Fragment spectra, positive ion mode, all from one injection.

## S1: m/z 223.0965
strong (>30%): 149.0235 [C8H5O3+ (C4H10O lost)] 177.0548 [C10H9O3+ (C2H6O lost)]
medium (5-30%): 223.0942 [C12H15O4+ precursor]
weak (<5%): 121.1014 137.0992
What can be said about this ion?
[M+H]+ of C12H14O4; best candidate, uncertain: Diethyl phthalate, CCOC(=O)c1ccccc1C(=O)OCC. Estimated probability 0.68. Retention 3.3 min.
Possible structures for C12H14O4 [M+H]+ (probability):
68% Diethyl phthalate, CCOC(=O)c1ccccc1C(=O)OCC
32% other

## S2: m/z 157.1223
strong (>30%): 69.0700 [C5H9+ (C4H8O2 lost)] 79.0213 93.0700 [C7H9+ (C2H8O2 lost)] 97.1012 [C7H13+ (C2H4O2 lost)] 121.1012 139.0755 139.1118 [C9H15O+ (H2O lost)]
medium (5-30%): 97.0649 [C6H9O+ (C3H8O lost)] 111.0805 [C7H11O+ (C2H6O lost)] 157.1225 [C9H17O2+ precursor]
What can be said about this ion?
Likely formula C9H16O2 ([M+H]+, ion C9H17O2+). Estimated probability 0.95. Retention 3.2 min.
Possible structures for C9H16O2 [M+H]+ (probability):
10% Delta-nonalactone, CCCCC1CCCC(=O)O1
90% other

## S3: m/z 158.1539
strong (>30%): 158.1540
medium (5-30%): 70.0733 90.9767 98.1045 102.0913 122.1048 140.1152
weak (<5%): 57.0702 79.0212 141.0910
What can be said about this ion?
Ion formula probably C9H20NO+. Retention 3.1 min.

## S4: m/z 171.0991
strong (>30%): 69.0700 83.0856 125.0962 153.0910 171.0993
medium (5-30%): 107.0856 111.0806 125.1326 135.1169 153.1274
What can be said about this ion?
Formula: undetermined. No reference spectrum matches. Retention 3.3 min.

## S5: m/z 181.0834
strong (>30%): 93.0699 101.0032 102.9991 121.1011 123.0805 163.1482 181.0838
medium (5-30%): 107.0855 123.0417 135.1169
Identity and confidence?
Ion formula probably C8H14NaO3+. Another ion of the same compound would help confirm this. Retention 3.3 min.

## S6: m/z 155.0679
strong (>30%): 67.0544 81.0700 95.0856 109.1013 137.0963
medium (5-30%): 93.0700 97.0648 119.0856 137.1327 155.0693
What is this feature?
Ion formula probably C6H12NaO3+. Much of the strong signal is not assigned to this ion. Retention 3.1 min.

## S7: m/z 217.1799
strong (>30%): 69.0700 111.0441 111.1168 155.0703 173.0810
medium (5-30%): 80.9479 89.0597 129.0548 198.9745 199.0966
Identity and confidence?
Likely formula C12H24O3 ([M+H]+, ion C12H25O3+). Retention 3.0 min.

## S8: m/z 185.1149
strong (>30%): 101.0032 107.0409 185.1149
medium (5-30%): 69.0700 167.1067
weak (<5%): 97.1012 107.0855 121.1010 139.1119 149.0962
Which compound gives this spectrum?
Ion formula probably C8H18NaO3+. Retention 3.2 min.

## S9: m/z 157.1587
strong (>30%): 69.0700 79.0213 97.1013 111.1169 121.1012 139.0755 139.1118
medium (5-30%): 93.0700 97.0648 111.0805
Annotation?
Likely formula C10H20O ([M+H]+, ion C10H21O+). Much of the strong signal is not assigned to this ion. Retention 3.2 min.

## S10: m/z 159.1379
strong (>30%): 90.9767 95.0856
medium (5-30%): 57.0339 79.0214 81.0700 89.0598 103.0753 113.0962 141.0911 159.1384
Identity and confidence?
Likely formula C9H18O2 ([M+H]+, ion C9H19O2+). Retention 3.3 min.

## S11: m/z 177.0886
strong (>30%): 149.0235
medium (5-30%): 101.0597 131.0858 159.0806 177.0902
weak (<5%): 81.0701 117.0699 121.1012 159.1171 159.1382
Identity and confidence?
Ion formula C9H14NaO2+; adduct and structure open. Another ion of the same compound would help confirm this. Much of the strong signal is not assigned to this ion. Retention 3.1 min.

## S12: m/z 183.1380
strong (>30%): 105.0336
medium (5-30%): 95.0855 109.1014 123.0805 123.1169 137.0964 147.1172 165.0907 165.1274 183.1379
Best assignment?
Likely formula C11H18O2 ([M+H]+, ion C11H19O2+). Retention 3.2 min.

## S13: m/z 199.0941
strong (>30%): 69.0700 [C5H9+] 111.1170 199.0947 [C8H16NaO4+ precursor]
medium (5-30%): 55.0546 [C4H7+] 57.0702 [C4H9+] 83.0854 [C6H11+] 97.1013 [C7H13+] 123.0807 [C8H11O+ (H5NaO3 lost)] 163.1485 181.1592
Best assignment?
Ion formula probably C8H16NaO4+. Estimated probability 0.77. Retention 3.1 min.

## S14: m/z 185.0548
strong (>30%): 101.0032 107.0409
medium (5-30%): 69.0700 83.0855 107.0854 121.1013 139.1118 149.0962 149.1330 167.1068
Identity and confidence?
Formula: undetermined. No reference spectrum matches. Retention 3.1 min.

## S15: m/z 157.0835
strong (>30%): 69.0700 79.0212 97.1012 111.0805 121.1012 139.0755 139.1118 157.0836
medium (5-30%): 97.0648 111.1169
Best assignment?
Likely formula C6H14O3 ([M+Na]+, ion C6H14NaO3+). Much of the strong signal is not assigned to this ion. Retention 3.2 min.

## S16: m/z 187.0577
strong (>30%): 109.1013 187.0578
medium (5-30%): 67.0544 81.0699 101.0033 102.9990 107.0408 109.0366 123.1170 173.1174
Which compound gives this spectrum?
Ion formula probably C6H12NaO5+. Another ion of the same compound would help confirm this. Retention 3.1 min.

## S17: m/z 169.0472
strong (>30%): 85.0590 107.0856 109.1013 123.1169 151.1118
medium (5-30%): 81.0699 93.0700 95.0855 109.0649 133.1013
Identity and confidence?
Ion formula probably C6H10NaO4+. This scan alone may not settle the call. Much of the strong signal is not assigned to this ion. Retention 3.2 min.

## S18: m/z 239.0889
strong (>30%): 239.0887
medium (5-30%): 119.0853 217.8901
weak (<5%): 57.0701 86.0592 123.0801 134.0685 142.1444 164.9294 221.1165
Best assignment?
Ion formula probably C10H16NaO5+. Another ion of the same compound would help confirm this. Retention 3.0 min.

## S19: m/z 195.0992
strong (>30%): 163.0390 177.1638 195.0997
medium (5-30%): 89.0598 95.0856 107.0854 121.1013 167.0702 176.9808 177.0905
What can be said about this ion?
By mass alone: 95.0856 C7H11+, 89.0598 C4H9O2+. Commonly read as 89.0598 (polyethylene glycol unit), though other structures fit. Formula: undetermined. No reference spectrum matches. Retention 3.1 min.

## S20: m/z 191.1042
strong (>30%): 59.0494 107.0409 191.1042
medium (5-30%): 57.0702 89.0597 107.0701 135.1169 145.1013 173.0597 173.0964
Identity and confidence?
Ion formula probably C10H16NaO2+. This scan alone may not settle the call. Much of the strong signal is not assigned to this ion. Retention 3.0 min.

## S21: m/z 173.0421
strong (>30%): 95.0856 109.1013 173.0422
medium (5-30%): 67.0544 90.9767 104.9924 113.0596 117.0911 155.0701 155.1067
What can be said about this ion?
Formula: undetermined. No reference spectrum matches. Retention 3.1 min.

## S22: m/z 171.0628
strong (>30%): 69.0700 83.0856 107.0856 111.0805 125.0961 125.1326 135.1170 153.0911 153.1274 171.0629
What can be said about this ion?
Likely formula C6H12O4 ([M+Na]+, ion C6H12NaO4+). Much of the strong signal is not assigned to this ion. Retention 3.2 min.

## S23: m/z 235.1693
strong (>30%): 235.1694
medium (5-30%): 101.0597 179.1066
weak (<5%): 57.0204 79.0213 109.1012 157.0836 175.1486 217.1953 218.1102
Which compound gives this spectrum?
Likely formula C15H22O2 ([M+H]+, ion C15H23O2+). Retention 3.0 min.

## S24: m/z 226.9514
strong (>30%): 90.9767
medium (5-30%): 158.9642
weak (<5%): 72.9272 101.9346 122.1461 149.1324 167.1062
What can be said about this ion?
Reads as inorganic or metal-containing ion. Estimated probability 0.65. Retention 3.1 min.

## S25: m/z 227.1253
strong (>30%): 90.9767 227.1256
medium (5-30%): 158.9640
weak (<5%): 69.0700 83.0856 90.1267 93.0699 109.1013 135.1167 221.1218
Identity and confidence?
Ion formula C10H20NaO4+; adduct and structure open. Another ion of the same compound would help confirm this. Retention 3.3 min.

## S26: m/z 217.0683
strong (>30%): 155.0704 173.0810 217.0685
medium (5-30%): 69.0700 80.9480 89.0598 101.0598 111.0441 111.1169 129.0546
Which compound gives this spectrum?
Ion formula probably C7H14NaO6+. Another ion of the same compound would help confirm this. Retention 3.0 min.

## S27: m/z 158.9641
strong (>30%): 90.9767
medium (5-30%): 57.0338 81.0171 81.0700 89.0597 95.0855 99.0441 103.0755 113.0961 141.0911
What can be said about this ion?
Formula: undetermined. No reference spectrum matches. Retention 3.1 min.

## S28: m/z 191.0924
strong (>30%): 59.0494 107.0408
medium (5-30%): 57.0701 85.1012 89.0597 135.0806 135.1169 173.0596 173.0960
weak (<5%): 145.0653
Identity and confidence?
Precursor loses C5H8O4 to 59.0494. By mass alone: 135.0806 C9H11O+, 89.0597 C4H9O2+, 85.1012 C6H13+, 59.0494 C3H7O+, 57.0701 C4H9+. Formula: undetermined. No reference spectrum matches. Retention 3.0 min.

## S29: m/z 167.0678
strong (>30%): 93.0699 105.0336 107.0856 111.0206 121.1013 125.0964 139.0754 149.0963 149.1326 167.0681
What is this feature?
Formula: undetermined. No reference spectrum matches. Retention 3.0 min.

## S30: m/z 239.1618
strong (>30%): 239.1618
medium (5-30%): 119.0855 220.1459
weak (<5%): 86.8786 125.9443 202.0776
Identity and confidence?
Ion formula probably C12H24NaO3+. Another ion of the same compound would help confirm this. Retention 3.0 min.

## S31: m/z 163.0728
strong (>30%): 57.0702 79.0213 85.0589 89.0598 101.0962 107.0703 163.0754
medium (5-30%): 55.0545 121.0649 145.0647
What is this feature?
Likely formula C10H10O2 ([M+H]+, ion C10H11O2+). Retention 3.0 min.

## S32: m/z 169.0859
strong (>30%): 85.0589 107.0856 [C8H11+ (CH2O3 lost)] 109.0648 [C7H9O+ (C2H4O2 lost)] 109.1012 123.1168 151.1118
medium (5-30%): 81.0699 [C6H9+ (C3H4O3 lost)] 93.0699 [C7H9+ (C2H4O3 lost)] 95.0856 [C7H11+ (C2H2O3 lost)] 133.1013
What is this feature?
Likely formula C9H12O3 ([M+H]+, ion C9H13O3+). Estimated probability 0.75. Retention 3.0 min.

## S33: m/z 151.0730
strong (>30%): 89.0597 107.0856 [C8H11+ (CO2 lost)] 109.0649 [C7H9O+ (C2H2O lost)] 109.1012 151.0747 [C9H11O2+ precursor]
medium (5-30%): 81.0700 [C6H9+ (C3H2O2 lost)] 93.0701 [C7H9+ (C2H2O2 lost)] 105.0699 [C8H9+ (CH2O2 lost)] 123.1167 133.1013
What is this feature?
Likely formula C9H10O2 ([M+H]+, ion C9H11O2+). Estimated probability 0.78. Retention 3.3 min.

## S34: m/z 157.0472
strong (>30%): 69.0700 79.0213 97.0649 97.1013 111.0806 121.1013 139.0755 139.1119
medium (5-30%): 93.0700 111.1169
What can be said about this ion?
Ion formula probably C5H10NaO4+. Much of the strong signal is not assigned to this ion. Retention 3.2 min.

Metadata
Source given for the study: environmental samples
Study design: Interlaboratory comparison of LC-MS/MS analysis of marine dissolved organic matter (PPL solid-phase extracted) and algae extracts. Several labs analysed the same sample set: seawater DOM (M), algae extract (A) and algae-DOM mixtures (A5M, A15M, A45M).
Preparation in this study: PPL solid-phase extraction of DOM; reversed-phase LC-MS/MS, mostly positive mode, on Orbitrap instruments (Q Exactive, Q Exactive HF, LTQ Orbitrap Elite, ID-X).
Sample metadata: material: algae extract; extract: PPL solid-phase extraction; method: laboratory 24
Study: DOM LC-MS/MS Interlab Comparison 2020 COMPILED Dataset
